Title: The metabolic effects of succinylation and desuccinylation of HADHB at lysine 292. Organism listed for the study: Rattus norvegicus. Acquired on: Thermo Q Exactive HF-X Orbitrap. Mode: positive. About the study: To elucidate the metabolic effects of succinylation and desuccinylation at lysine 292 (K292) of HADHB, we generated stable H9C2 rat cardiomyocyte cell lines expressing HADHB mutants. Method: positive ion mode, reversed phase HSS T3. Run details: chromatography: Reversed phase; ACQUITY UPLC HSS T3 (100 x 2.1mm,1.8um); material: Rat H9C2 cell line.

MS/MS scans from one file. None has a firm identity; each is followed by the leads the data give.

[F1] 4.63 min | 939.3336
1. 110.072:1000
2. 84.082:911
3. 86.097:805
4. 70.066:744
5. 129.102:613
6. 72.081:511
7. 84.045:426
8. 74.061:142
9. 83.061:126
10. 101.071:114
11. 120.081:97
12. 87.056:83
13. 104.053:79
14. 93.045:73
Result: Low-mass fragments fit 101.071 C4H9N2O+, 93.045 C5H5N2+, 87.056 C3H7N2O+, 86.097 C5H12N+, 84.082 C5H10N+, 84.045 C4H6NO+, 83.061 C4H7N2+, 74.061 C3H8NO+, 72.081 C4H10N+, 70.066 C4H8N+. Often a marker: 86.097 (leucine or isoleucine immonium), 84.082 (lysine or pipecolate immonium), 84.045 (glutamate or glutamine fragment); isomers are possible.

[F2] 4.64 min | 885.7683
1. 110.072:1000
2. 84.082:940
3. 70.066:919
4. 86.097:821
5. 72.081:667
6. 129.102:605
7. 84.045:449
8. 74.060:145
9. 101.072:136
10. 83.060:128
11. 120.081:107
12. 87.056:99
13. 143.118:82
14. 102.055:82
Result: Low-mass fragments fit 102.055 C4H8NO2+, 101.072 C4H9N2O+, 87.056 C3H7N2O+, 86.097 C5H12N+, 84.082 C5H10N+, 84.045 C4H6NO+, 83.060 C4H7N2+, 74.060 C3H8NO+, 72.081 C4H10N+, 70.066 C4H8N+. Often a marker: 86.097 (leucine or isoleucine immonium), 84.082 (lysine or pipecolate immonium), 84.045 (glutamate or glutamine fragment); isomers are possible.

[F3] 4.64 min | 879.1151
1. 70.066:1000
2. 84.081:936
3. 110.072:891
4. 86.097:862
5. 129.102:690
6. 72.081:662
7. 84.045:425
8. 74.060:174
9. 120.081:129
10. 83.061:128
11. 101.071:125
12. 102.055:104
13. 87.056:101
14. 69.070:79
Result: Low-mass fragments fit 102.055 C4H8NO2+, 101.071 C4H9N2O+, 87.056 C3H7N2O+, 86.097 C5H12N+, 84.081 C5H10N+, 83.061 C4H7N2+, 74.060 C3H8NO+, 72.081 C4H10N+, 70.066 C4H8N+, 69.070 C5H9+. Often a marker: 86.097 (leucine or isoleucine immonium), 84.081 (lysine or pipecolate immonium), 70.066 (proline immonium); isomers are possible.

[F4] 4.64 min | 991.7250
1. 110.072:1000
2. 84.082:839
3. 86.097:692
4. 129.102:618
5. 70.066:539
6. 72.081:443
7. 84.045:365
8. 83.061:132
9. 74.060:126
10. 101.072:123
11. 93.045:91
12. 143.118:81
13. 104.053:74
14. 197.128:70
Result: Low-mass fragments fit 143.118 C7H15N2O+, 101.072 C4H9N2O+, 93.045 C5H5N2+, 86.097 C5H12N+, 84.082 C5H10N+, 84.045 C4H6NO+, 83.061 C4H7N2+, 74.060 C3H8NO+, 72.081 C4H10N+, 70.066 C4H8N+. Often a marker: 86.097 (leucine or isoleucine immonium), 84.082 (lysine or pipecolate immonium), 84.045 (glutamate or glutamine fragment); isomers are possible.

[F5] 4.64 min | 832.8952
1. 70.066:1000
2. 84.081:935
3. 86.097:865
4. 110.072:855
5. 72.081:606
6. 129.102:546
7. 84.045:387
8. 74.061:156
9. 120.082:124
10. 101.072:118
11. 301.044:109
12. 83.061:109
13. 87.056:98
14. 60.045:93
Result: Low-mass fragments fit 101.072 C4H9N2O+, 87.056 C3H7N2O+, 86.097 C5H12N+, 84.081 C5H10N+, 83.061 C4H7N2+, 74.061 C3H8NO+, 72.081 C4H10N+, 70.066 C4H8N+, 60.045 C2H6NO+. Often a marker: 86.097 (leucine or isoleucine immonium), 84.081 (lysine or pipecolate immonium), 70.066 (proline immonium); isomers are possible.

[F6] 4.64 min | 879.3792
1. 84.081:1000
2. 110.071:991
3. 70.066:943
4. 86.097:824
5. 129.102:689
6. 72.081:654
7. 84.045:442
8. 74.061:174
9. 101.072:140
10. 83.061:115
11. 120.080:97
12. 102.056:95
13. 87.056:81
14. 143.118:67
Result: Low-mass fragments fit 143.118 C7H15N2O+, 110.071 C5H8N3+, 102.056 C4H8NO2+, 86.097 C5H12N+, 84.081 C5H10N+, 84.045 C4H6NO+, 83.061 C4H7N2+, 74.061 C3H8NO+, 72.081 C4H10N+, 70.066 C4H8N+. Often a marker: 110.071 (histidine immonium), 86.097 (leucine or isoleucine immonium), 84.081 (lysine or pipecolate immonium); isomers are possible.

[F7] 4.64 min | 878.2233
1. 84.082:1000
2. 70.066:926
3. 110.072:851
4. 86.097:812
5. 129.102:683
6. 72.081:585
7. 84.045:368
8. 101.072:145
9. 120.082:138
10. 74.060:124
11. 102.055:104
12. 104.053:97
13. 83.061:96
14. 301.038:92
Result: Low-mass fragments fit 102.055 C4H8NO2+, 101.072 C4H9N2O+, 86.097 C5H12N+, 83.061 C4H7N2+, 74.060 C3H8NO+, 72.081 C4H10N+, 70.066 C4H8N+. Often a marker: 86.097 (leucine or isoleucine immonium), 70.066 (proline immonium); isomers are possible.

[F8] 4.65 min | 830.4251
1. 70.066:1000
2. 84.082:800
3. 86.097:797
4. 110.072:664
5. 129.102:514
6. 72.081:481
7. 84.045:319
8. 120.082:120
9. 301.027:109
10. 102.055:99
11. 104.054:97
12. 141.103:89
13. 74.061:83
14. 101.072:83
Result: Low-mass fragments fit 102.055 C4H8NO2+, 101.072 C4H9N2O+, 86.097 C5H12N+, 84.082 C5H10N+, 74.061 C3H8NO+, 72.081 C4H10N+, 70.066 C4H8N+. Often a marker: 86.097 (leucine or isoleucine immonium), 84.082 (lysine or pipecolate immonium), 70.066 (proline immonium); isomers are possible.

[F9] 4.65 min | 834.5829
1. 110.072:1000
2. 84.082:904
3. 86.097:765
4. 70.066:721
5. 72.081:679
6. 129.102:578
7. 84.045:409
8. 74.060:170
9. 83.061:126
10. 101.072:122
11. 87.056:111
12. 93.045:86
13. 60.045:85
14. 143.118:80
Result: Low-mass fragments fit 143.118 C7H15N2O+, 101.072 C4H9N2O+, 93.045 C5H5N2+, 87.056 C3H7N2O+, 86.097 C5H12N+, 84.082 C5H10N+, 84.045 C4H6NO+, 83.061 C4H7N2+, 74.060 C3H8NO+, 72.081 C4H10N+, 70.066 C4H8N+, 60.045 C2H6NO+. Often a marker: 86.097 (leucine or isoleucine immonium), 84.082 (lysine or pipecolate immonium), 84.045 (glutamate or glutamine fragment); isomers are possible.

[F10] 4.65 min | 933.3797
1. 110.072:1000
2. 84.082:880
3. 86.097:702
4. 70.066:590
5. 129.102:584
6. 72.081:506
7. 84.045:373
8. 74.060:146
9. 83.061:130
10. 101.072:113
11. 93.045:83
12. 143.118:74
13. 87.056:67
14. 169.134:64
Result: Low-mass fragments fit 169.134 C9H17N2O+, 143.118 C7H15N2O+, 101.072 C4H9N2O+, 93.045 C5H5N2+, 87.056 C3H7N2O+, 86.097 C5H12N+, 84.082 C5H10N+, 84.045 C4H6NO+, 74.060 C3H8NO+, 72.081 C4H10N+, 70.066 C4H8N+. Often a marker: 86.097 (leucine or isoleucine immonium), 84.082 (lysine or pipecolate immonium), 84.045 (glutamate or glutamine fragment); isomers are possible.

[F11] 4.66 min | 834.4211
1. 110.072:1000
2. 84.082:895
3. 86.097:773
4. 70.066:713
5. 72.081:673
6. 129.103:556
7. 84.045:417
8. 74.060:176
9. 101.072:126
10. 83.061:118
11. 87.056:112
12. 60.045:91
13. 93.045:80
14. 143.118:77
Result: Low-mass fragments fit 143.118 C7H15N2O+, 101.072 C4H9N2O+, 93.045 C5H5N2+, 87.056 C3H7N2O+, 86.097 C5H12N+, 84.082 C5H10N+, 84.045 C4H6NO+, 83.061 C4H7N2+, 74.060 C3H8NO+, 72.081 C4H10N+, 70.066 C4H8N+, 60.045 C2H6NO+. Often a marker: 86.097 (leucine or isoleucine immonium), 84.082 (lysine or pipecolate immonium), 84.045 (glutamate or glutamine fragment); isomers are possible.

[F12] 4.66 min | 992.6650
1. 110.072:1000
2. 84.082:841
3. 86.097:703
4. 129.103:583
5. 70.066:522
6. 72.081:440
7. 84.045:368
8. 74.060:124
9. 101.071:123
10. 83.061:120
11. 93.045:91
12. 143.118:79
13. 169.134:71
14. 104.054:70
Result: Low-mass fragments fit 169.134 C9H17N2O+, 143.118 C7H15N2O+, 101.071 C4H9N2O+, 93.045 C5H5N2+, 86.097 C5H12N+, 84.082 C5H10N+, 84.045 C4H6NO+, 74.060 C3H8NO+, 72.081 C4H10N+, 70.066 C4H8N+. Often a marker: 86.097 (leucine or isoleucine immonium), 84.082 (lysine or pipecolate immonium), 84.045 (glutamate or glutamine fragment); isomers are possible.

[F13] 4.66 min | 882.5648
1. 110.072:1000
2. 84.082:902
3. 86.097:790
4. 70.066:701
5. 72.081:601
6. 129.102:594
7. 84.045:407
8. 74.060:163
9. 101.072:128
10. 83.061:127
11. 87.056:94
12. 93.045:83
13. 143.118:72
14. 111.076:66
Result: Low-mass fragments fit 143.118 C7H15N2O+, 101.072 C4H9N2O+, 93.045 C5H5N2+, 87.056 C3H7N2O+, 86.097 C5H12N+, 84.082 C5H10N+, 84.045 C4H6NO+, 83.061 C4H7N2+, 74.060 C3H8NO+, 72.081 C4H10N+, 70.066 C4H8N+. Often a marker: 86.097 (leucine or isoleucine immonium), 84.082 (lysine or pipecolate immonium), 84.045 (glutamate or glutamine fragment); isomers are possible.

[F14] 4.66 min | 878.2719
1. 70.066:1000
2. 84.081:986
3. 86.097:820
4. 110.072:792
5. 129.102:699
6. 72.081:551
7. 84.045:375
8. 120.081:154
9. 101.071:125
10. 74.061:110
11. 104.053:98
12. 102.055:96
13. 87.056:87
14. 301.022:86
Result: Low-mass fragments fit 102.055 C4H8NO2+, 101.071 C4H9N2O+, 87.056 C3H7N2O+, 86.097 C5H12N+, 84.081 C5H10N+, 84.045 C4H6NO+, 74.061 C3H8NO+, 72.081 C4H10N+, 70.066 C4H8N+. Often a marker: 86.097 (leucine or isoleucine immonium), 84.081 (lysine or pipecolate immonium), 84.045 (glutamate or glutamine fragment); isomers are possible.

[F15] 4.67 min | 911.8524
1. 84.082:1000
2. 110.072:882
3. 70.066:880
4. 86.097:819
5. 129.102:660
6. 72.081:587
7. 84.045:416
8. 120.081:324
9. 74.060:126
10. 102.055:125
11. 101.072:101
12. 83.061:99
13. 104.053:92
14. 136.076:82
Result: Low-mass fragments fit 136.076 C8H10NO+, 102.055 C4H8NO2+, 101.072 C4H9N2O+, 86.097 C5H12N+, 84.082 C5H10N+, 84.045 C4H6NO+, 83.061 C4H7N2+, 74.060 C3H8NO+, 72.081 C4H10N+, 70.066 C4H8N+. Often a marker: 86.097 (leucine or isoleucine immonium), 84.082 (lysine or pipecolate immonium), 84.045 (glutamate or glutamine fragment); isomers are possible.
